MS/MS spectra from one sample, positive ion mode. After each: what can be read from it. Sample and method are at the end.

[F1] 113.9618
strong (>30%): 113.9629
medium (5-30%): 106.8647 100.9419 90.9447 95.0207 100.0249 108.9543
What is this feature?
Reads as inorganic or metal-containing ion. Estimated probability 0.65. Retention time: 238 s.

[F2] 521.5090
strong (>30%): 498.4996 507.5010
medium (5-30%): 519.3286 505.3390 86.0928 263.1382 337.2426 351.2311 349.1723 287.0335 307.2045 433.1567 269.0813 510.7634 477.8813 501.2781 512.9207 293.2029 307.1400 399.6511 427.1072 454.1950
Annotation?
Unassigned. Retention time: 240 s.

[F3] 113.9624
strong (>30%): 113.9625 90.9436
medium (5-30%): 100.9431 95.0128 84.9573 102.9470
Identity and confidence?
Reads as inorganic or metal-containing ion. Estimated probability 0.80. Retention time: 279 s.

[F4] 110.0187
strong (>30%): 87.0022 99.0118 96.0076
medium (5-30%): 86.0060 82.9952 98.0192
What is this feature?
Likely magnesium adduct ion: MgC2H7O2Na+. Estimated probability 0.81. Retention time: 377 s.

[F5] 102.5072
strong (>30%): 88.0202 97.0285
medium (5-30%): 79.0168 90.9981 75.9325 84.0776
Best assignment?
No annotation. Retention time: 418 s.

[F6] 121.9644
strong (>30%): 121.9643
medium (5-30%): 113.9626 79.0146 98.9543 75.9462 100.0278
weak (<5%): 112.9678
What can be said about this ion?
Reads as inorganic or metal-containing ion. Estimated probability 0.65. Retention time: 500 s.

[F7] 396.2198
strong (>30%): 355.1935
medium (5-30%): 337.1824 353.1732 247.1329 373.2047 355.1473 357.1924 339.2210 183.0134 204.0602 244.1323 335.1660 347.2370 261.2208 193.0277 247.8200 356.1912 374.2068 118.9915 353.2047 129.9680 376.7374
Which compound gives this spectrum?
Candidate ion formulas, none certain: C21H34NO4S+, score 0.13. Retention time: 516 s.

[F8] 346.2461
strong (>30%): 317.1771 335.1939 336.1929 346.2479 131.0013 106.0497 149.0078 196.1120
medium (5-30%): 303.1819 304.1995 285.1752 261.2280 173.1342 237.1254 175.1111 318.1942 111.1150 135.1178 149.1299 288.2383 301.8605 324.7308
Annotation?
Small ions: 106.0497 C3H8NO3+. Retention time: 517 s.

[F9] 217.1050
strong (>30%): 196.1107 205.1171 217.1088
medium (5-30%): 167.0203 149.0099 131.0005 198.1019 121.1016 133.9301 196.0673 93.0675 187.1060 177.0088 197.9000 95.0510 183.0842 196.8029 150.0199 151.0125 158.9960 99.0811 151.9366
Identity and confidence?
Unknown. Retention time: 522 s.

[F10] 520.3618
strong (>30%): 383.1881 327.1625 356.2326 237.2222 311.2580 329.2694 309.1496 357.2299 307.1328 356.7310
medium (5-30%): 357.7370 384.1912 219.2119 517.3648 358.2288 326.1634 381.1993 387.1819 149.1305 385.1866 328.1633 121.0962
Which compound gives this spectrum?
Small ions: 121.0962 C4H13N2O2+. Retention time: 536 s.

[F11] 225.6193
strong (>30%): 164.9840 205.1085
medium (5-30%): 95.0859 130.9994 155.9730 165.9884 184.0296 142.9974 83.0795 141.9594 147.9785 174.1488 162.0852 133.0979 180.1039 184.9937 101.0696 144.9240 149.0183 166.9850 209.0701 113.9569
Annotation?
Unknown. Retention time: 560 s.

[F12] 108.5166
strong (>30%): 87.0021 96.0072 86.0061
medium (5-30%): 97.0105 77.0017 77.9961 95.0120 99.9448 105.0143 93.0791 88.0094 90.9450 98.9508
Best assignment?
Unknown. Retention time: 562 s.

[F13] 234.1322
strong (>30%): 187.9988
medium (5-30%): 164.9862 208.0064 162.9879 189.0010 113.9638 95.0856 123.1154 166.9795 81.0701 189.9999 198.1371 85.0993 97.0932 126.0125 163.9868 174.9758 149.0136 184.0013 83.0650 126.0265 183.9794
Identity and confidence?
Small ions: 95.0856 C7H11+, 81.0701 C6H9+. Retention time: 572 s.

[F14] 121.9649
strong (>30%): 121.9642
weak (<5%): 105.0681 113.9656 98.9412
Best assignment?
Reads as inorganic or metal-containing ion. Estimated probability 0.80. Retention time: 604 s.

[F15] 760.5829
strong (>30%): 184.0733 [C5H15NO4P+]
medium (5-30%): 760.5895 [C42H83NO8P+ (precursor)] 757.5533
weak (<5%): 405.3034 758.5620 185.0730
What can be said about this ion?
Likely formula C42H82NO8P ([M+H]+, ion C42H83NO8P+). Estimated probability 0.75. Retention time: 608 s.

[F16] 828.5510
strong (>30%): 828.5517 [C46H80NNaO8P+ (precursor)] 184.0737 769.4807 645.4830 146.9811 [C2H5NaO4P+]
medium (5-30%): 649.5156 646.4859 773.5035 [C43H75NaO8P+] 770.4813 86.0945 623.5025 771.4892 [C43H73NaO8P+] 774.5165 650.5305 624.5141 647.4951 627.5402
weak (<5%): 513.2398 824.5560 666.6432 825.5322 772.5041
Annotation?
Tentative composition C46H80NNaO8P+. Class: Glycerophospholipids. Estimated probability 0.89. Retention time: 622 s.

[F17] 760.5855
strong (>30%): 184.0731 [C5H15NO4P+] 760.5841 [C42H83NO8P+ (precursor)]
medium (5-30%): 757.5530 756.5517 758.5591
weak (<5%): 185.0766 146.9813
What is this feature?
Likely formula C42H82NO8P ([M+H]+, ion C42H83NO8P+). This scan alone may not settle the call. Estimated probability 0.87. Retention time: 637 s.

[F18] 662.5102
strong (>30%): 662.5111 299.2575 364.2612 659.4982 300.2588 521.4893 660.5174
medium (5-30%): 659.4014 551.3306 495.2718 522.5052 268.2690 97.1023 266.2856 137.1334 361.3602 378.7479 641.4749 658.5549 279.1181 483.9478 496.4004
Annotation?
Tentative composition C36H73NO7P+. This scan alone may not settle the call. Retention time: 674 s.

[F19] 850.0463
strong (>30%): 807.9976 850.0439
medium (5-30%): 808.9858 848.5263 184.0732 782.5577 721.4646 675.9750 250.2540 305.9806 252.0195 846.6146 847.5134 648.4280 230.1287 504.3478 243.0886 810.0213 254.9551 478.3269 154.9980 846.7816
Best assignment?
Neutral losses: C3H6 to 807.9976. Retention time: 703 s.

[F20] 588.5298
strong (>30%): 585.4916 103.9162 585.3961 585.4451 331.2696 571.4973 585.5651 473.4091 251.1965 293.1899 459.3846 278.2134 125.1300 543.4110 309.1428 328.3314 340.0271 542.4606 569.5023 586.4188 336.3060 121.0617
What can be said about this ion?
Tentative composition C36H71NNaO3+. This ion alone may not settle the call. Retention time: 711 s.

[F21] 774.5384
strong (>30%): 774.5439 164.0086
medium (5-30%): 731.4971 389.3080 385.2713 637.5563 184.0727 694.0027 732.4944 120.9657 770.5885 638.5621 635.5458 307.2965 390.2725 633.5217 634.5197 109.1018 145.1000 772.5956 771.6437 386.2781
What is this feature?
Small ions: 145.1000 C11H13+. Retention time: 752 s.

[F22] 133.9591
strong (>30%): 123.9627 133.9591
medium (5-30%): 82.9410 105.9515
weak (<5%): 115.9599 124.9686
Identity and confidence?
Reads as inorganic or metal-containing ion. Estimated probability 0.80. Retention time: 762 s.

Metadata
Source: Mus musculus
Acquired on: maXis
Genotype: Iga knockout
Material: feces
Treatment: high-fat diet
Time: 6 months
Antibiotics: none
Strain: C57Bl/6
Method: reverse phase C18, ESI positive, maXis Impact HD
Health: NASH, obesity, no IgA
Extract: ethanol-water (9:1)
Dataset: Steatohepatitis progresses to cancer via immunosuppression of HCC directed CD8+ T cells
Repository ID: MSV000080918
